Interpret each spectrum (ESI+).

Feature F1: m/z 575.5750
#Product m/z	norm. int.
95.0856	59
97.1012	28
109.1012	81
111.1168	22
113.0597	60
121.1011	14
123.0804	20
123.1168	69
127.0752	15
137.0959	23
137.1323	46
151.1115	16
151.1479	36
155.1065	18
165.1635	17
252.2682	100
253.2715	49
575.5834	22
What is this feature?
Ion formula probably C39H75O2+. Confidence 0.56. Eluted at 63.7 min.
Annotated peaks: 95.0856 C7H11+; 97.1012 C7H13+; 109.1012 C8H13+; 111.1168 C8H15+; 113.0597 C6H9O2+; 121.1011 C9H13+; 123.0804 C8H11O+; 123.1168 C9H15+; 127.0752 C7H11O2+; 137.0959 C9H13O+; 137.1323 C10H17+; 151.1115 C10H15O+; 151.1479 C11H19+; 155.1065 C9H15O2+; 165.1635 C12H21+

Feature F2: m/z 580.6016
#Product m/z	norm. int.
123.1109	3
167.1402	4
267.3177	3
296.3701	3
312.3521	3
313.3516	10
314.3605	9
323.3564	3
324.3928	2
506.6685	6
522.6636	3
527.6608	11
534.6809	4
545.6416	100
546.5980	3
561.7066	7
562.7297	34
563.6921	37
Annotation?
Ion formula probably C38H78NO2+. This scan alone may not settle the call. Much of the strong signal is not assigned to this ion. Eluted at 63.9 min.

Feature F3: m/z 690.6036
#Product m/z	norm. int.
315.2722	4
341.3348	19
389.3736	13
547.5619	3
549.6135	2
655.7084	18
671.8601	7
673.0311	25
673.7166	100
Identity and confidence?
Ion formula C43H80NO5+; adduct and structure open. This scan alone may not settle the call. Much of the strong signal is not assigned to this ion. Eluted at 63.1 min.

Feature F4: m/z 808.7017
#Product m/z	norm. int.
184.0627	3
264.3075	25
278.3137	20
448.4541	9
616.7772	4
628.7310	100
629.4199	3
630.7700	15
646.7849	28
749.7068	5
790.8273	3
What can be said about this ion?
Ion formula probably C49H94NO7+. This scan alone may not settle the call. Much of the strong signal is not assigned to this ion. Eluted at 64.3 min.

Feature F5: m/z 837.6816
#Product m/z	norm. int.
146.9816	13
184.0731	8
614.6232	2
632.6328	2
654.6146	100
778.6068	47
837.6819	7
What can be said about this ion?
Probably SM 42:1;O2, C47H95N2O6P, as [M+Na]+. Confidence 0.83. Eluted at 63.6 min.
Annotated peaks: 146.9816 C2H5NaO4P+; 778.6068 C44H86NNaO6P+; 837.6819 C47H95N2NaO6P+ (precursor)

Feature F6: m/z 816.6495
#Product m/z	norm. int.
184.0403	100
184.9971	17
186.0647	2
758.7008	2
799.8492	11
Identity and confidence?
A weak lead: PC 38:1, C46H90NO8P, [M+H]+. Confidence 0.57. Eluted at 63.2 min.
Annotated peaks: 184.0403 C11H6NO2+

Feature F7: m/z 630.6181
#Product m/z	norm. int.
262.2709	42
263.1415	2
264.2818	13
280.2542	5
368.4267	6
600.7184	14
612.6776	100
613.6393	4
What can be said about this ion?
Ion formula C42H80NO2+; adduct and structure open. This scan alone may not settle the call. Much of the strong signal is not assigned to this ion. Eluted at 64.5 min.

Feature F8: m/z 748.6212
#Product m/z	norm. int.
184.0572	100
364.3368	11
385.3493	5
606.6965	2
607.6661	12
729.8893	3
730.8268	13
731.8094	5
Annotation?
Ion formula probably C42H87NO7P+. This scan alone may not settle the call. Eluted at 64.3 min.

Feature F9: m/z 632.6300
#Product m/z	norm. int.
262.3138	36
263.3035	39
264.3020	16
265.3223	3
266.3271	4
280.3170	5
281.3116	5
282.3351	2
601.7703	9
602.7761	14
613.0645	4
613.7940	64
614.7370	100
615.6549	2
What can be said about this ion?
Ion formula probably C42H82NO2+. This scan alone may not settle the call. Eluted at 64.2 min.

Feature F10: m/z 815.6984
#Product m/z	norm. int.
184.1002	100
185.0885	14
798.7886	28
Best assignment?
Probably SM 42:1;O2, C47H95N2O6P, as [M+H]+. Confidence 0.75. Eluted at 63.7 min.

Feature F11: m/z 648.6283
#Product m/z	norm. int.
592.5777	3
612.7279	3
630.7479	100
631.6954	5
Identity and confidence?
Ion formula C42H82NO3+; adduct and structure open. This ion alone may not settle the call. Much of the strong signal is not assigned to this ion. Eluted at 63.4 min.

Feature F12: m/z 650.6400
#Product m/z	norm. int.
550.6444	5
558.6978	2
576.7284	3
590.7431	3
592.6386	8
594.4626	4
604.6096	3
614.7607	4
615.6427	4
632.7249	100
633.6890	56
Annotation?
Ion formula probably C42H84NO3+. This scan alone may not settle the call. Much of the strong signal is not assigned to this ion. Eluted at 63.5 min.

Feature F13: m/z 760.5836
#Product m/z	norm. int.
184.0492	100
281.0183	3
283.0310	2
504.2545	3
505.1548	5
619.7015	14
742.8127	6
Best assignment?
Ion formula probably C42H83NO8P+. Likely class: Glycerophospholipids. Confidence 0.83. Eluted at 64.1 min.

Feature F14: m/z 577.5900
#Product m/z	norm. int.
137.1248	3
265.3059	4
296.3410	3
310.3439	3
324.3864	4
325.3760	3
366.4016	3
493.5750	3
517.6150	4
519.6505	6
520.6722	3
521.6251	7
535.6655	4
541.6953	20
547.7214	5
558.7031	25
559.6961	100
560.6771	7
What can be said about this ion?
Ion formula probably C39H77O2+. This scan alone may not settle the call. Eluted at 64.3 min.

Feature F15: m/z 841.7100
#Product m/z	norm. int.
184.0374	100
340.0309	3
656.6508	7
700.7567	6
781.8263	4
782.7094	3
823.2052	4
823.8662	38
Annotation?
A weak lead: SM 44:2;O2, C49H97N2O6P, [M+H]+. This scan alone may not settle the call. Confidence 0.53. Eluted at 63.5 min.
Annotated peaks: 184.0374 C4H11NO5P+

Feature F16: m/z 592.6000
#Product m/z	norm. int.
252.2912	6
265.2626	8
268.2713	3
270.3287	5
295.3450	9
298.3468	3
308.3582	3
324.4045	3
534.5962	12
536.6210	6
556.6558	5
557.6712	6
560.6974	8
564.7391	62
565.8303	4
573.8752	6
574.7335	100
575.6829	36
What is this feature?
Ion formula C39H78NO2+; adduct and structure open. This scan alone may not settle the call. Eluted at 63.8 min.

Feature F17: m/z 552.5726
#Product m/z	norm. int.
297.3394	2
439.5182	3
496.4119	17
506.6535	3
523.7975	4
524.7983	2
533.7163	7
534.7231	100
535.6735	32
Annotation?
Ion formula probably C36H74NO2+. This scan alone may not settle the call. Eluted at 63.1 min.

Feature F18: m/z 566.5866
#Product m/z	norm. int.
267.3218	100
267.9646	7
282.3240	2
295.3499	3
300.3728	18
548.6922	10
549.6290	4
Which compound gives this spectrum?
Ion formula C37H76NO2+; adduct and structure open. This scan alone may not settle the call. Much of the strong signal is not assigned to this ion. Eluted at 63.4 min.

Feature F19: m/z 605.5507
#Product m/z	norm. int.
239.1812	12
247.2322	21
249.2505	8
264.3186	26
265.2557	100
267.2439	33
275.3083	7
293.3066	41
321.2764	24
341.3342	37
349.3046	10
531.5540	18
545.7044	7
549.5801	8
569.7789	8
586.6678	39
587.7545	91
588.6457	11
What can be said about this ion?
Ion formula probably C39H73O4+. Eluted at 63.2 min.

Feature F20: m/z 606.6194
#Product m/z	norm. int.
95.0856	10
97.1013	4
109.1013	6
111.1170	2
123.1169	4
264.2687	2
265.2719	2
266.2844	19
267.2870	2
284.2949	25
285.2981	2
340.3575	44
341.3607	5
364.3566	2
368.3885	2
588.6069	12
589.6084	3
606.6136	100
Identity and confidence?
A weak lead: Cer 40:0;O2, C40H81NO3, [M+H-H2O]+. Confidence 0.60. Eluted at 64.3 min.
Annotated peaks: 95.0856 C7H11+; 97.1013 C7H13+; 109.1013 C8H13+; 111.1170 C8H15+; 123.1169 C9H15+; 266.2844 C18H36N+; 284.2949 C18H38NO+; 340.3575 C22H46NO+; 368.3885 C24H50NO+; 588.6069 C40H78NO+; 606.6136 C40H80NO2+ (precursor)

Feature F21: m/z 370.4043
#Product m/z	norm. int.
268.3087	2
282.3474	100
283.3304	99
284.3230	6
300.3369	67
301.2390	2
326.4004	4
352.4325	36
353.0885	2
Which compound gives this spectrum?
Ion formula C24H52NO+; adduct and structure open. This scan alone may not settle the call. Eluted at 63.4 min.

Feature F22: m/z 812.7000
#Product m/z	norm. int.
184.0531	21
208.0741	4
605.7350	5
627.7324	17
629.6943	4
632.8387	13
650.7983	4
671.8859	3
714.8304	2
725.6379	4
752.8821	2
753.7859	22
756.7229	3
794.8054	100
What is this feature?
Ion formula probably C48H94NO8+. This scan alone may not settle the call. Much of the strong signal is not assigned to this ion. Eluted at 63.2 min.

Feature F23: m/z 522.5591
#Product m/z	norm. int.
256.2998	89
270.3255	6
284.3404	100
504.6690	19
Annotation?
Ion formula probably C35H72NO+. Eluted at 64.0 min.

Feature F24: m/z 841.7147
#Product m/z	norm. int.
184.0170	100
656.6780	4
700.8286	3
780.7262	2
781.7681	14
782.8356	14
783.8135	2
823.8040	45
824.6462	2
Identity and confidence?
Probably SM 44:2;O2, C49H97N2O6P, as [M+H]+. This scan alone may not settle the call. Confidence 0.72. Eluted at 64.4 min.
Annotated peaks: 184.0170 C7H7NO3P+

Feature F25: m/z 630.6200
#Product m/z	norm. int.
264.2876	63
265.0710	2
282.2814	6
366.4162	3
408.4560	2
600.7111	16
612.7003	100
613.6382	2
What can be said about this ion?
Ion formula C42H80NO2+; adduct and structure open. This scan alone may not settle the call. Much of the strong signal is not assigned to this ion. Eluted at 63.4 min.

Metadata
Organism: Homo sapiens
Instrument: LTQ Orbitrap Velos
Material: primary lung fibroblasts
Method: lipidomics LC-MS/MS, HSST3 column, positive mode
Treatment: mock infection (control)
Time: 48 h
Dataset: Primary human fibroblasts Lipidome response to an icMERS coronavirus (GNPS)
